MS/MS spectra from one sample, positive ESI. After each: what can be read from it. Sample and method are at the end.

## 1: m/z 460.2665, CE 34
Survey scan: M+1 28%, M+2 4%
107.084	17	C8H11+
111.044	5	C6H7O2+
119.085	100	C9H11+
120.088	17
133.064	3
135.080	26	C9H11O+
136.083	4
Interpretation: Tentative composition C26H38NO6+. A better scan would help confirm this. It comes off at 6.6 min.

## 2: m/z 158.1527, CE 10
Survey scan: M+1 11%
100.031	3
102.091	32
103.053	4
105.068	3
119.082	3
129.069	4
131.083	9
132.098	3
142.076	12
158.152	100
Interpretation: Tentative composition C9H20NO+. A better scan would help confirm this. It comes off at 6.6 min.

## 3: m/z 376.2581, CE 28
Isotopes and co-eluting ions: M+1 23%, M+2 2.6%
126.053	7	C6H8NO2+
209.127	18	C11H17N2O2+ loss of C10H17NO
210.130	4
218.125	11
275.174	10	C16H23N2O2+ loss of C5H11NO
276.178	4
292.201	38	C16H26N3O2+ loss of C5H8O
293.185	18	C16H25N2O3+ loss of C5H9N
302.185	47	C17H24N3O2+ loss of C4H10O
376.257	100	precursor
Interpretation: Tentatively CC(C)(C)C(=O)Nc1cc(NC(=O)C(C)(C)C)cc(NC(=O)C(C)(C)C)c1 (C21H33N3O3, [M+H]+). Likely class: Benzene and substituted derivatives. It comes off at 6.6 min.
Chance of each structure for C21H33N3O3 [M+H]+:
- CC(C)(C)C(=O)Nc1cc(NC(=O)C(C)(C)C)cc(NC(=O)C(C)(C)C)c1 (0.51)
- none of these (0.49)

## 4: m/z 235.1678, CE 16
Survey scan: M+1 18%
123.047	2
129.069	3	C10H9+ loss of C5H14O2
136.045	2
147.115	2	C11H15+ loss of C4H8O2
161.059	3
179.068	3
179.105	33	C11H15O2+ loss of C4H8
180.108	5
219.141	2
235.168	100	precursor
Interpretation: Likely formula C15H22O2 ([M+H]+, ion C15H23O2+). It comes off at 6.5 min.

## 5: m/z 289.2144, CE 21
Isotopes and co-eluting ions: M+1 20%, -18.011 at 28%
109.064	100	C7H9O+ loss of C12H20O
110.067	16
119.082	7
121.101	11	C9H13+ loss of C10H16O2
135.043	48	C8H7O2+ loss of C11H22
136.046	7
138.089	14
175.147	13	C13H19+ loss of C6H10O2
249.182	42
289.213	25	precursor
Interpretation: Tentative composition C19H29O2+. It comes off at 6.5 min.
Chance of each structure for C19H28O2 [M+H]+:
- Testosterone, CC12CCC(=O)C=C1CCC1C2CCC2(C)C(O)CCC12 (0.16)
- CC12CCC3C(CCC4=CC(=O)CCC43C)C1CC(O)C2 (0.07)
- 18-Methyl-19-nortestosterone, CCC12CCC3C4CCC(=O)C=C4CCC3C1CCC2O (0.03)
- none of these (0.74)

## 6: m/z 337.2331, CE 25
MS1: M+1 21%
105.069	6	C8H9+
120.057	8	C8H8O+•
121.100	12	C9H13+
127.036	23	C4H8NaO3+
129.050	11
165.102	5
179.092	5
221.117	6
263.122	4
337.234	100	precursor
Interpretation: Tentatively Dibutyl sebacate, CCCCOC(=O)CCCCCCCCC(=O)OCCCC (C18H34O4, [M+Na]+). It comes off at 6.5 min.
Chance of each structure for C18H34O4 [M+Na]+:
- Dibutyl sebacate, CCCCOC(=O)CCCCCCCCC(=O)OCCCC (0.58)
- none of these (0.42)

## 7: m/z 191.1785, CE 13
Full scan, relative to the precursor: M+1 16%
107.084	37	C8H11+ loss of C6H12
109.100	10	C8H13+ loss of C6H10
119.085	5	C9H11+ loss of C5H12
121.101	31	C9H13+ loss of C5H10
134.062	6
135.116	100	C10H15+ loss of C4H8
136.120	14
149.131	14
163.111	6
191.178	38	precursor
Interpretation: Tentative composition C14H23+. The call may need more than this one scan. It comes off at 6.6 min.

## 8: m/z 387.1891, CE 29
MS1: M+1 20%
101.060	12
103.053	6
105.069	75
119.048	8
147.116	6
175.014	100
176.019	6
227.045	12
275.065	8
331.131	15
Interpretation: Tentative composition C21H27N2O5+. A better scan would help confirm this. It comes off at 6.6 min.

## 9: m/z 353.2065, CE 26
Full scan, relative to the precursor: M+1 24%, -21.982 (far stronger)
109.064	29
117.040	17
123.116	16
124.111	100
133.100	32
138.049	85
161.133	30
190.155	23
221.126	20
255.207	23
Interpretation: Composition C21H30NaO3+; not identified further. This ion alone may not settle the call. Some main peaks are unassigned, so the spectrum may be mixed. It comes off at 6.4 min.

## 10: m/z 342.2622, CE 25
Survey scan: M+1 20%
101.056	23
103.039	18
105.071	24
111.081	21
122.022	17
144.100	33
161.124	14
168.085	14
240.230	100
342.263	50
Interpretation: Tentative composition C19H36NO4+. It comes off at 6.5 min.

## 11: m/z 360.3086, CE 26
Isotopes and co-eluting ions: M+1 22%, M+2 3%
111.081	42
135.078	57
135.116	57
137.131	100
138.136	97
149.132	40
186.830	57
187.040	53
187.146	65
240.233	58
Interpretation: Tentative composition C20H42NO4+. The call may need more than this one scan. It comes off at 6.5 min.

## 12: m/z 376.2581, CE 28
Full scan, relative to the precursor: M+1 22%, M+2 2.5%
125.070	7	C6H9N2O+
209.128	26	C11H17N2O2+ loss of C10H17NO
210.127	3
218.127	8	C12H16N3O+ loss of C9H18O2
275.173	15	C16H23N2O2+ loss of C5H11NO
292.200	23	C16H26N3O2+ loss of C5H8O
293.185	19	C16H25N2O3+ loss of C5H9N
294.188	4
302.184	49	C17H24N3O2+ loss of C4H10O
376.258	100	precursor
Interpretation: Tentatively CC(C)(C)C(=O)Nc1cc(NC(=O)C(C)(C)C)cc(NC(=O)C(C)(C)C)c1 (C21H33N3O3, [M+H]+). Likely class: Benzene and substituted derivatives. It comes off at 6.4 min.
Chance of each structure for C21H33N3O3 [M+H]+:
- CC(C)(C)C(=O)Nc1cc(NC(=O)C(C)(C)C)cc(NC(=O)C(C)(C)C)c1 (0.52)
- none of these (0.48)

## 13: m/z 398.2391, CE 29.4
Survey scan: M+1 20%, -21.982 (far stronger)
107.084	3	C8H11+
119.085	3	C9H11+
121.100	3	C9H13+
131.083	3
133.101	3	C10H13+
145.099	3	C11H13+
147.117	3	C11H15+
159.115	5	C12H15+
253.192	3
398.238	100
Interpretation: Tentatively CC(C)(C)C(=O)Nc1cc(NC(=O)C(C)(C)C)cc(NC(=O)C(C)(C)C)c1 (C21H33N3O3, [M+Na]+). Likely class: Benzene and substituted derivatives. This ion alone may not settle the call. It comes off at 6.5 min.

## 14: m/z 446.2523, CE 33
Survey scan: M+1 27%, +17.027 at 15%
105.032	9	C7H5O+
107.085	35	C8H11+
108.088	7
109.064	5	C7H9O+
111.044	6	C6H7O2+
119.048	5	C8H7O+
119.085	100	C9H11+
120.087	15
135.080	47	C9H11O+
136.082	6
Interpretation: Likely formula C25H32O6 ([M+NH4]+, ion C25H36NO6+). A better scan would help confirm this. It comes off at 6.5 min.
Chance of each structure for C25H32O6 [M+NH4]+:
- Cc1ccc(C2OC(C(O)CO)C3OC(c4ccc(C)c(C)c4)OC(C)C3O2)cc1C (0.12)
- Cc1ccc(C2OC3COC(c4ccc(C(C)C)cc4)OC3C(C(O)CO)O2)cc1C (0.08)
- Cc1ccc(C2OCC3OC(c4ccc(C(C)C)cc4)OC(C(O)CO)C3O2)cc1C (0.05)
- none of these (0.75)

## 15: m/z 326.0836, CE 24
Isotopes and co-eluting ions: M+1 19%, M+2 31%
205.063	8
209.063	8
223.076	6
244.034	7
249.078	6
258.045	10
285.057	11	C16H11ClFN2+ loss of C2H3N
290.106	15	C18H13FN3+ loss of HCl
291.115	82	C18H14FN3+•
326.084	100	precursor
Interpretation: Likely Midazolam, Cc1ncc2n1-c1ccc(Cl)cc1C(c1ccccc1F)=NC2 (C18H13ClFN3, [M+H]+). It comes off at 6.6 min.
Chance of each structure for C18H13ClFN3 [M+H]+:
- Midazolam, Cc1ncc2n1-c1ccc(Cl)cc1C(c1ccccc1F)=NC2 (0.78)
- none of these (0.22)

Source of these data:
Source: Homo sapiens
MS platform: Agilent 6550 QTOF
Material: follicular fluid
Method: RPLC positive mode
Clinical group: unexplained infertility
Run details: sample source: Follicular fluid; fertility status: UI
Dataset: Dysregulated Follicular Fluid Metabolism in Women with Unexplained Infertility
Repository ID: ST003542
